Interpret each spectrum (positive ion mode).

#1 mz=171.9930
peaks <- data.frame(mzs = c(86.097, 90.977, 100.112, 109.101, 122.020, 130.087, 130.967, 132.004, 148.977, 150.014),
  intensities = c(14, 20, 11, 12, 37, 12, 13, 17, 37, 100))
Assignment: Unassigned. tR 0.1 min.

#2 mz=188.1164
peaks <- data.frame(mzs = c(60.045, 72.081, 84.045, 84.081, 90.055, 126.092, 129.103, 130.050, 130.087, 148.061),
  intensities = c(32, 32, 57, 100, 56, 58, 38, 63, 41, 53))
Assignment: By mass alone: 130.087 C6H12NO2+, 130.050 C5H8NO3+, 129.103 C6H13N2O+, 126.092 C7H12NO+, 84.081 C5H10N+, 72.081 C4H10N+. tR 0.5 min.

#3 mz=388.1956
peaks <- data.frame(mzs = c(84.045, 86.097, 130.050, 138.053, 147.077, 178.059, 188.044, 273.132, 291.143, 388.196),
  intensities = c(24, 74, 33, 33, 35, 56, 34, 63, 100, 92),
  ion = c("C4H6NO+", "C5H12N+", "C5H8NO3+", "C5H9NNaO2+", "C5H11N2O3+", "C6H9N3NaO2+", "C7H7N3NaO2+", "C12H18N4NaO2+", "C12H20N4NaO3+", "C17H27N5NaO4+ precursor"))
Assignment: Likely formula C17H27N5O4 ([M+Na]+, ion C17H27N5NaO4+). Another ion of the same compound would help confirm this. Confidence 0.87. tR 0.9 min.

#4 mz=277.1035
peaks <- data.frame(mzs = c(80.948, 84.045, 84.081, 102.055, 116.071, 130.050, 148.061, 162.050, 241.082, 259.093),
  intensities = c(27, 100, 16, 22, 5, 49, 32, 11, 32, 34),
  ion = c(NA, "C4H6NO+", "C5H10N+", "C4H8NO2+", "C5H10NO2+", "C5H8NO3+", "C5H10NO4+", NA, "C10H13N2O5+", "C10H15N2O6+"))
Assignment: [M+H]+ of C10H16N2O7; a weak lead is Glu-glu, NC(CCC(=O)O)C(=O)NC(CCC(=O)O)C(=O)O or something close to it. Likely class: Carboxylic acids and derivatives. Confidence 0.62. tR 0.5 min.
Candidates for C10H16N2O7 [M+H]+, with the chance of each: Glu-glu, NC(CCC(=O)O)C(=O)NC(CCC(=O)O)C(=O)O, p=0.62; .gamma.-Glutamyl-L-glutamic Acid, NC(CCC(=O)NC(CCC(=O)O)C(=O)O)C(=O)O, p=0.03; none of these, p=0.35

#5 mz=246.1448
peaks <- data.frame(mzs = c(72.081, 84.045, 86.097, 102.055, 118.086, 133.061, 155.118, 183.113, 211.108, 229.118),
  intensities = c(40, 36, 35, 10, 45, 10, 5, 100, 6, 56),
  ion = c("C4H10N+", "C4H6NO+", "C5H12N+", "C4H8NO2+", "C5H12NO2+", "C4H9N2O3+", "C8H15N2O+", "C9H15N2O2+", "C10H15N2O3+", "C10H17N2O4+"))
Assignment: [M+NH4]+ of C10H16N2O4; a weak lead is Pyroglutamylvaline, CC(C)C(NC(=O)C1CCC(=O)N1)C(=O)O or something close to it. Likely class: Carboxylic acids and derivatives. Confidence 0.53. tR 0.7 min.
Candidates for C10H16N2O4 [M+NH4]+, with the chance of each: Pyroglutamylvaline, CC(C)C(NC(=O)C1CCC(=O)N1)C(=O)O, p=0.53; none of these, p=0.47

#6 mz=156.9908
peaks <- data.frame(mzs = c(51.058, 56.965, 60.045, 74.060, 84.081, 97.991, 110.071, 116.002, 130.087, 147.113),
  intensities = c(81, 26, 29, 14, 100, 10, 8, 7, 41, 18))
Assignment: Unassigned. tR 0.4 min.

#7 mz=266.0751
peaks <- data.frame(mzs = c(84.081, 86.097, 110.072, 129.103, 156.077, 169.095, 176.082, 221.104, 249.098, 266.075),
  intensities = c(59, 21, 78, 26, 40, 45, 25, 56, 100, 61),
  ion = c("C5H10N+", "C5H12N+", "C5H8N3+", "C6H13N2O+", "C6H10N3O2+", NA, NA, NA, NA, "C9H13N3NaO5+ precursor"))
Assignment: Ion formula probably C9H13N3NaO5+. Another ion of the same compound would help confirm this. Confidence 0.79. tR 0.6 min.

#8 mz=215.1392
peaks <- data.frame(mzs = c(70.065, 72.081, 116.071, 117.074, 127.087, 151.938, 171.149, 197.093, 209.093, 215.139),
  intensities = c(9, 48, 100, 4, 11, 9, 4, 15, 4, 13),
  ion = c("C4H8N+", "C4H10N+", "C5H10NO2+", NA, "C6H11N2O+", NA, NA, NA, NA, "C10H19N2O3+ precursor"))
Assignment: [M+H]+ of C10H18N2O3; a weak lead is Valylproline, CC(C)C(N)C(=O)N1CCCC1C(=O)O or something close to it. Likely class: Carboxylic acids and derivatives. Confidence 0.61. tR 1.3 min.
Candidates for C10H18N2O3 [M+H]+, with the chance of each: Valylproline, CC(C)C(N)C(=O)N1CCCC1C(=O)O, p=0.61; none of these, p=0.39

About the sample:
Organism: Staphylococcus aureus
MS platform: Q Exactive
Preparation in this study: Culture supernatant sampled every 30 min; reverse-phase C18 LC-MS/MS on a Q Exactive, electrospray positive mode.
Study design: Exometabolomics of Staphylococcus aureus USA300 grown in two media, RPMI with 10% LB and cation-adjusted Mueller-Hinton broth.
Run details: medium: cation-adjusted Mueller-Hinton broth; time: 30 min; method: C18 reverse phase, positive ESI, Q Exactive; material: culture supernatant; strain: USA300
Dataset: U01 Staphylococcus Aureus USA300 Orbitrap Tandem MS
Tags: RPMI, CA-MHB, Exometabolomics
Repository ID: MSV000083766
